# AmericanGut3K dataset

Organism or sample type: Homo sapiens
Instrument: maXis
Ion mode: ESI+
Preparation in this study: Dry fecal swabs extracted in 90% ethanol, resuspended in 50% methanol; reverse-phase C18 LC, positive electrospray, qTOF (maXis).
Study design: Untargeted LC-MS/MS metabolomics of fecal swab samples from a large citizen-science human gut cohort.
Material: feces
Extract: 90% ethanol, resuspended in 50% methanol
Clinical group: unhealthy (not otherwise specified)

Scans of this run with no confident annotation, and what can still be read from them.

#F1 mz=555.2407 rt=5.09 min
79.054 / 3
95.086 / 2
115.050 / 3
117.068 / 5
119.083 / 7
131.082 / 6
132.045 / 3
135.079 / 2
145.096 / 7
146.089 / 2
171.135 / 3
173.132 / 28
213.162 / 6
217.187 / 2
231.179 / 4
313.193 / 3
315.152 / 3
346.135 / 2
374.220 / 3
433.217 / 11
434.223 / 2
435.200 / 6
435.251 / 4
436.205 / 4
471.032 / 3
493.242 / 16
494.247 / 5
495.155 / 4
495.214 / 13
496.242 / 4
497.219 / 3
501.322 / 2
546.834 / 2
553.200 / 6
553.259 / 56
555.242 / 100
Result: Fragments with one fitting formula: 173.132 C13H17+, 145.096 C6H13N2O2+, 79.054 C6H7+.

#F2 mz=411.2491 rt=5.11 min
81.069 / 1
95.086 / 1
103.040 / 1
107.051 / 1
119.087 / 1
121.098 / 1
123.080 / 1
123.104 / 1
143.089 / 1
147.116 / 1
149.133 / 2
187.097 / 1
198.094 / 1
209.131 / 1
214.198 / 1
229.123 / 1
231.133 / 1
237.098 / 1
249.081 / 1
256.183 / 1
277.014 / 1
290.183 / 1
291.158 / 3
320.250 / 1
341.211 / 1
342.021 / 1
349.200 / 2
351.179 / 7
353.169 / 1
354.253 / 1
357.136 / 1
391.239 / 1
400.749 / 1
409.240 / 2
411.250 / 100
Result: Ion formula probably C24H36NaO4+. A better scan would help confirm this.

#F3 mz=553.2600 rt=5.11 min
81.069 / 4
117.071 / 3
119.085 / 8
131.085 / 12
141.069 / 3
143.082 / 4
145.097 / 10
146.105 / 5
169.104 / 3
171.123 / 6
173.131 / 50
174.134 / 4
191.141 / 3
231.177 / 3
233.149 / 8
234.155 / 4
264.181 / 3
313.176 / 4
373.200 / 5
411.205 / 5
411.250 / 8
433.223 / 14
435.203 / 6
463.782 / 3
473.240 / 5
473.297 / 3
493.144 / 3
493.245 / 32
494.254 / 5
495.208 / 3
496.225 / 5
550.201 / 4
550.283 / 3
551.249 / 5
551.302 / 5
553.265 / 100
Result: Fragments with one fitting formula: 171.123 C7H15N4O+, 141.069 C11H9+, 131.085 C10H11+, 119.085 C9H11+, 81.069 C6H9+.

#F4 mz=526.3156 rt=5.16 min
119.085 / 2
121.100 / 2
136.037 / 3
145.103 / 2
147.116 / 3
157.104 / 2
159.117 / 2
173.133 / 1
175.111 / 2
175.150 / 2
177.127 / 1
185.132 / 3
187.146 / 2
189.159 / 2
211.145 / 2
213.161 / 2
218.079 / 1
225.165 / 2
227.143 / 2
236.092 / 4
295.240 / 1
319.240 / 2
337.250 / 8 C24H33O+
355.263 / 8 C24H35O2+
356.266 / 2
472.289 / 2
490.298 / 8
491.299 / 2
492.307 / 2
493.316 / 1
508.210 / 2
508.305 / 100 C31H42NO5+ (loss of H2O)
509.308 / 39
510.313 / 7
511.318 / 1
526.317 / 30 C31H44NO6+ precursor
Result: Ion formula probably C31H44NO6+. Confidence 0.68.
Possible structures for C31H43NO6 [M+H]+ (probability): CC(CCC(=O)Nc1ccc(O)c(C(=O)O)c1)C1CCC2C3C(O)CC4CC(=O)CCC4(C)C3CCC12C (in silico) 17%; none of these 83%

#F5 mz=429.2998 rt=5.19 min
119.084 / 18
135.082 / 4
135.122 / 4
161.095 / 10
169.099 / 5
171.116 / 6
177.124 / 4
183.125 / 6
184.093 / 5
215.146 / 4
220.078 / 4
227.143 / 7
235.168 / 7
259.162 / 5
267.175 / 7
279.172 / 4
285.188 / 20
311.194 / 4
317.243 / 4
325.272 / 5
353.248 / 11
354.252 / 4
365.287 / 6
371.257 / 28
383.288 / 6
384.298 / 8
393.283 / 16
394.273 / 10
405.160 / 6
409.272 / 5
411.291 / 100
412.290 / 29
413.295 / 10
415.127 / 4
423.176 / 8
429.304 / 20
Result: Ion formula probably C27H41O4+.

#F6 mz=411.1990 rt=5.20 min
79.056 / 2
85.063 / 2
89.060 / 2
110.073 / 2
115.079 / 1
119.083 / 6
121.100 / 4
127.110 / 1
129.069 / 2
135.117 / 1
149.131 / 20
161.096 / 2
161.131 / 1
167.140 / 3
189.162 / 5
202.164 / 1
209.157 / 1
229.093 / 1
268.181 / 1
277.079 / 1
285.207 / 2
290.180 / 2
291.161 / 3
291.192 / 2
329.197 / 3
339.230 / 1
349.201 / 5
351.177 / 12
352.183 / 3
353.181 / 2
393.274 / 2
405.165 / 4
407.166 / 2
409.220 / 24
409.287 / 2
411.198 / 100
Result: Ion formula probably C19H32NaO8+. A better scan would help confirm this.

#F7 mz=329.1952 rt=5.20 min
77.040 / 5
93.069 / 42 C7H9+
107.086 / 23 C8H11+
108.089 / 11
111.080 / 7 C7H11O+
119.084 / 6 C9H11+
121.101 / 6 C9H13+
128.066 / 5
129.072 / 5
132.089 / 5
134.072 / 7
145.103 / 8
149.133 / 100 C11H17+
149.178 / 8
150.133 / 12
165.126 / 6 C11H17O+
169.099 / 5
170.106 / 5
172.119 / 7
179.143 / 6 C12H19O+
183.119 / 6
186.109 / 6
209.146 / 5
214.163 / 5
220.016 / 5
235.168 / 5 C15H23O2+ (loss of C2H6O4)
237.165 / 5
243.214 / 7
257.162 / 9
267.182 / 5
267.210 / 7
269.146 / 5
269.174 / 11 C15H25O4+ (loss of C2H4O2)
311.201 / 8
327.222 / 9
327.273 / 7
Result: Ion formula probably C17H29O6+. Confidence 0.56.

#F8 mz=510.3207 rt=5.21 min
119.090 / 11
121.103 / 7
133.086 / 4
135.111 / 6
147.117 / 18 C11H15+
154.048 / 5
161.133 / 6 C12H17+
163.145 / 7
175.146 / 6
180.028 / 5 C8H6NO4+
188.142 / 4
189.152 / 5
201.163 / 9 C15H21+
202.175 / 6
205.156 / 4
215.179 / 10 C16H23+
218.077 / 10
236.093 / 9
262.102 / 6
288.120 / 4
293.034 / 4
321.258 / 7 C24H33+
339.268 / 19 C24H35O+
340.269 / 4
341.276 / 4
372.230 / 6
382.202 / 4
389.188 / 4
405.159 / 5
411.242 / 6
412.290 / 4
449.217 / 4
492.310 / 100 C31H42NO4+ (loss of H2O)
493.315 / 39
494.307 / 8
510.320 / 19 C31H44NO5+ precursor
Result: Ion formula probably C31H44NO5+. Class: Steroids and steroid derivatives. Confidence 0.89.

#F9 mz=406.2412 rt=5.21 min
93.071 / 2
98.064 / 2
105.069 / 4
107.086 / 16 C8H11+
120.092 / 3
121.100 / 5 C9H13+
123.078 / 2
142.968 / 2
143.086 / 2
149.131 / 100 C11H17+
150.135 / 17
165.093 / 2
165.130 / 3
167.143 / 3
184.123 / 4
189.163 / 5 C14H21+
207.169 / 3
209.128 / 2
209.151 / 5
229.154 / 3
234.160 / 3
267.196 / 5 C16H27O3+
269.126 / 2
269.163 / 3
301.358 / 3
317.928 / 2
327.224 / 4
329.193 / 45
330.195 / 7
349.179 / 2
353.255 / 3
370.263 / 2
371.258 / 3
373.279 / 3
400.660 / 2
406.247 / 5
Result: Ion formula probably C19H36NO8+. A better scan would help confirm this. Confidence 0.89.

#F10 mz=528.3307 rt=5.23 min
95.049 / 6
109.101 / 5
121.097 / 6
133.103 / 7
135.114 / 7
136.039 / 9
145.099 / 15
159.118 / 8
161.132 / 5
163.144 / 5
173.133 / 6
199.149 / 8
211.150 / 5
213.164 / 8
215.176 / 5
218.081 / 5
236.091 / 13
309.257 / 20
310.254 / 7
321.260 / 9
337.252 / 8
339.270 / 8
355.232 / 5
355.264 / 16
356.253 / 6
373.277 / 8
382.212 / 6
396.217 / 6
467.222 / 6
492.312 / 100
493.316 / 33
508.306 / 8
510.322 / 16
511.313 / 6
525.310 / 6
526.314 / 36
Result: Ion formula C31H46NO6+; adduct and structure open. A better scan would help confirm this.

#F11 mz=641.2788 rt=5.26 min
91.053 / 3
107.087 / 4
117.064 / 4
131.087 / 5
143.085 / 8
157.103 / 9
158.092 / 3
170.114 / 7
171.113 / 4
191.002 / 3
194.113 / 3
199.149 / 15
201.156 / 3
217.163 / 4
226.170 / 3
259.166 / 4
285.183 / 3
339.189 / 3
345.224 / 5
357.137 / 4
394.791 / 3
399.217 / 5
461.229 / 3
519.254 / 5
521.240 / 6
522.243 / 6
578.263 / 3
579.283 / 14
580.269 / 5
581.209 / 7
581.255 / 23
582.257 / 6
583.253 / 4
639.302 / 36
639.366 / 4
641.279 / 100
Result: Mass differences fit C2H4O2 to 581.255. Fragments with one fitting formula: 158.092 C6H12N3O2+, 143.085 C11H11+, 91.053 C7H7+.

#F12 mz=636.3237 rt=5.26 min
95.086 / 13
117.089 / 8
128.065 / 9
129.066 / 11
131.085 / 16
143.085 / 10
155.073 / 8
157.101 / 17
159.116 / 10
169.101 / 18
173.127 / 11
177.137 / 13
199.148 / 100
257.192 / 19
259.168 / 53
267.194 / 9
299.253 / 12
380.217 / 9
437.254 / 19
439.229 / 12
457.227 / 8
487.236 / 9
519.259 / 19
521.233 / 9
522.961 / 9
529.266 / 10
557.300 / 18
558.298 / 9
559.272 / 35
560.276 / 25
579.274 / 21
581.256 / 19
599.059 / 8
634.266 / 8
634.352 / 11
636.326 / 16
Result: Fragments with one fitting formula: 169.101 C13H13+, 159.116 C12H15+, 143.085 C11H11+, 131.085 C10H11+, 129.066 C5H9N2O2+.

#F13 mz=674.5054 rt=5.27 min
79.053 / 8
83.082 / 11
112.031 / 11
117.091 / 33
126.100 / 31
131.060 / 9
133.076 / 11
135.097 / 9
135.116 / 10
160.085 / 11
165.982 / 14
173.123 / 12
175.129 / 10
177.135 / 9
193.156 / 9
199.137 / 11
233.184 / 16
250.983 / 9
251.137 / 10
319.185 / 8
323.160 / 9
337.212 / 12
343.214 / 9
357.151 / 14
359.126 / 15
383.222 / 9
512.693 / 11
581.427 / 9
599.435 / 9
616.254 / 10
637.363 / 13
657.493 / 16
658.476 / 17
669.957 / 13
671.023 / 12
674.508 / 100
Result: Fragments with one fitting formula: 135.116 C10H15+, 117.091 C6H13O2+, 79.053 C6H7+.

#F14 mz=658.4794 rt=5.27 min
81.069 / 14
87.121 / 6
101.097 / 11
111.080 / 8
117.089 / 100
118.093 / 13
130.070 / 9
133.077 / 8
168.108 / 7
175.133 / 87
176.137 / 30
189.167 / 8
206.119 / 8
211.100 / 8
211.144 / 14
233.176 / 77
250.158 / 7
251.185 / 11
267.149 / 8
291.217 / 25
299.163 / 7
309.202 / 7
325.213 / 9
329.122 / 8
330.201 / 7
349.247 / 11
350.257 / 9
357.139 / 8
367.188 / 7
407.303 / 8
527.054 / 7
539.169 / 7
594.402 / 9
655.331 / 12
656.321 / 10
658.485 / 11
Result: Fragments with one fitting formula: 111.080 C7H11O+, 81.069 C6H9+.

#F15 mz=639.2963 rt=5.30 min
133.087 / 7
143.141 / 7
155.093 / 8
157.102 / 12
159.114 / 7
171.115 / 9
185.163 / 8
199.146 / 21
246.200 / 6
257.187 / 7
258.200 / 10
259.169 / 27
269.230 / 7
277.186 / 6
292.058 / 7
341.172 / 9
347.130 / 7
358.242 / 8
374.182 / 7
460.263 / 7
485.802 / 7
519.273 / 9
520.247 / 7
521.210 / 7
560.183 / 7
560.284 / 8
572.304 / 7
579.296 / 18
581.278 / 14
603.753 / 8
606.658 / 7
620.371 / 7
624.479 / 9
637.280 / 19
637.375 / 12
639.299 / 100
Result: Ion formula probably C30H48NaO13+. A better scan would help confirm this.

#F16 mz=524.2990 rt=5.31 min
131.088 / 3
136.038 / 7 C7H6NO2+
143.085 / 3 C11H11+
145.101 / 7 C11H13+
147.117 / 12 C11H15+
154.049 / 2 C7H8NO3+
159.115 / 2
161.130 / 3
172.119 / 2
177.128 / 2 C12H17O+
185.134 / 4
197.135 / 4
199.148 / 4 C15H19+
201.165 / 2
218.081 / 3 C12H12NO3+
219.138 / 2
225.160 / 3
227.179 / 2 C17H23+
237.165 / 3
243.136 / 3 C16H19O2+
247.161 / 2
267.206 / 2
307.240 / 4 C23H31+
308.251 / 2
311.239 / 2
325.251 / 39 C23H33O+
326.251 / 7
327.264 / 2
335.233 / 4
353.246 / 10 C24H33O2+
371.257 / 35 C24H35O3+
372.260 / 7
373.265 / 2
506.289 / 31 C31H40NO5+ (loss of H2O)
507.295 / 13
524.301 / 100 C31H42NO6+ precursor
Result: Ion formula probably C31H42NO6+. A better scan would help confirm this. Confidence 0.71.
